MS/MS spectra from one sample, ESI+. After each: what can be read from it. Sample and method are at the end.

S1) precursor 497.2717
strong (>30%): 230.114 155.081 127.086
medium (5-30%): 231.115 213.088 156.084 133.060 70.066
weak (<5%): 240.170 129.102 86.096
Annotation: Tentatively CCC(C)C(NC(=O)C1CCCN1C(=O)CN)C(=O)N1CCCC1C(=O)NC(CC(N)=O)C(=O)O or a related isomer (C22H36N6O7, [M+H]+). (p = 0.52). It comes off at 2.3 min.
Peak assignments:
  230.114 C9H16N3O4+
  213.088 C10H9N6+
  155.081 C7H11N2O2+
  133.060 C4H9N2O3+
  129.102 C6H13N2O+
  127.086 C6H11N2O+
  86.096 C5H12N+
  70.066 C4H8N+
Possible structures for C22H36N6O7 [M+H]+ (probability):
  CCC(C)C(NC(=O)C1CCCN1C(=O)CN)C(=O)N1CCCC1C(=O)NC(CC(N)=O)C(=O)O, p=0.30
  CC(C)CC(NC(=O)C1CCCN1C(=O)CN)C(=O)N1CCCC1C(=O)NC(CC(N)=O)C(=O)O (in silico), p=0.10
  none of these, p=0.60

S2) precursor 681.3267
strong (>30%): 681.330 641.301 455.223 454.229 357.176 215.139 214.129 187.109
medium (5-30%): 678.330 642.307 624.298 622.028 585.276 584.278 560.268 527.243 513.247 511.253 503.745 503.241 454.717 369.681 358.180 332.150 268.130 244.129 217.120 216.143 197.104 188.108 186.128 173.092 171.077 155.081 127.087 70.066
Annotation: Small ions: 173.092 C7H13N2O3+, 171.077 C7H11N2O3+, 127.087 C6H11N2O+. No confident formula. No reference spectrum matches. It comes off at 2.3 min.

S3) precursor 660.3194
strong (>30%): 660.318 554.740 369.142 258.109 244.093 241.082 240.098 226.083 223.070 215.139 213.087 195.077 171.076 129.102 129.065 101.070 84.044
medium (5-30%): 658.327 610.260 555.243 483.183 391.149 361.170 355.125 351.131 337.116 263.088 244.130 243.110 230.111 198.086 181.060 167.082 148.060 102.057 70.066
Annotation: Best ion formula, uncertain: C27H46N7O12+. This scan alone may not settle the call. (p = 0.70). It comes off at 2.3 min.
Peak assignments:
  660.318 C27H46N7O12+ precursor
  610.260 C26H38N6O11+•
  483.183 C19H27N6O9+
  355.125 C14H19N4O7+
  263.088 C9H15N2O7+
  258.109 C10H16N3O5+
  244.093 C9H14N3O5+
  243.110 C11H17NO5+•
  240.098 C10H14N3O4+
  215.139 C10H19N2O3+
  213.087 C9H13N2O4+
  198.086 C6H10N6O2+•
  195.077 C9H11N2O3+
  181.060 C8H9N2O3+
  171.076 C7H11N2O3+
  167.082 C8H11N2O2+
  148.060 C5H10NO4+
  129.102 C6H13N2O+
  101.070 C4H9N2O+
  84.044 C4H6NO+
  70.066 C4H8N+

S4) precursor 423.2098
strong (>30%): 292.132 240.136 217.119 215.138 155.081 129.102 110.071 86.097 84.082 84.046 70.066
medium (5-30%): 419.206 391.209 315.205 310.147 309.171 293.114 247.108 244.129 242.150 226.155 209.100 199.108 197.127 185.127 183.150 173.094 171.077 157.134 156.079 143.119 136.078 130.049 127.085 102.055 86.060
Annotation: Small ions: 171.077 C7H11N2O3+, 157.134 C8H17N2O+, 130.049 C5H8NO3+, 110.071 C5H8N3+, 102.055 C4H8NO2+, 86.097 C5H12N+, 86.060 C4H8NO+. No confident formula. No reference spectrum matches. It comes off at 2.3 min.

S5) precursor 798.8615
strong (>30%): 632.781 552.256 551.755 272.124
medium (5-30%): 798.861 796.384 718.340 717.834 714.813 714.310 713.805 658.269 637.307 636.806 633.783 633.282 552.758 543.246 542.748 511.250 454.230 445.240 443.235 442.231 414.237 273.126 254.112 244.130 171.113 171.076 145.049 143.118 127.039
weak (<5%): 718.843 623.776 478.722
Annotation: Small ions: 171.113 C8H15N2O2+, 171.076 C7H11N2O3+, 143.118 C7H15N2O+, 127.039 C6H7O3+. No confident formula. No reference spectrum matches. It comes off at 2.3 min.

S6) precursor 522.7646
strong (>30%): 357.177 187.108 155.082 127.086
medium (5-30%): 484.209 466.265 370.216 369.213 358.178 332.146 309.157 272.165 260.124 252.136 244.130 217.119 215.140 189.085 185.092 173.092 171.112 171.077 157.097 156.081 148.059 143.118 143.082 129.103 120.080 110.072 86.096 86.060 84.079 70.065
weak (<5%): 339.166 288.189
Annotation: Small ions: 173.092 C7H13N2O3+, 171.077 C7H11N2O3+, 157.097 C7H13N2O2+, 156.081 C11H10N+, 155.082 C7H11N2O2+, 143.118 C7H15N2O+, 143.082 C6H11N2O2+, 129.103 C6H13N2O+, 120.080 C8H10N+, 86.096 C5H12N+, 86.060 C4H8NO+, 70.065 C4H8N+. No confident formula. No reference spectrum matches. It comes off at 2.3 min.

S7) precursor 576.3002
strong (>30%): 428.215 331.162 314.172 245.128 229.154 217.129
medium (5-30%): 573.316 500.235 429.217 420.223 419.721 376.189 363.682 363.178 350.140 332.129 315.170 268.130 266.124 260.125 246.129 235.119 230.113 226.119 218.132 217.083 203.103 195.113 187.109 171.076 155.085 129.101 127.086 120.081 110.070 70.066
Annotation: Small ions: 171.076 C7H11N2O3+, 120.081 C8H10N+, 70.066 C4H8N+. No confident formula. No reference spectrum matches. It comes off at 2.4 min.

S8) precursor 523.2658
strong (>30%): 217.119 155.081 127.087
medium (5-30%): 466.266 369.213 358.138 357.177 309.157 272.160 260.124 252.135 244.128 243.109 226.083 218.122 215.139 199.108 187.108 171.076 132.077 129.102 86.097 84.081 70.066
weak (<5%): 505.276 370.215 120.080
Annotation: Small ions: 155.081 C7H11N2O2+, 127.087 C6H11N2O+, 84.081 C5H10N+, 70.066 C4H8N+. No confident formula. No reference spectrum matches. It comes off at 2.4 min.

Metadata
Source: Bifidobacterium longum subsp. infantis
Mass spectrometer: impact HD
Material: bacterial culture
Treatment: reference chemical compound mix
Setting: anaerobic
Strain: ATCC 15697
Extract: methanol-water (1:1)
Time: 48 h
Medium: diluted BHI
Study: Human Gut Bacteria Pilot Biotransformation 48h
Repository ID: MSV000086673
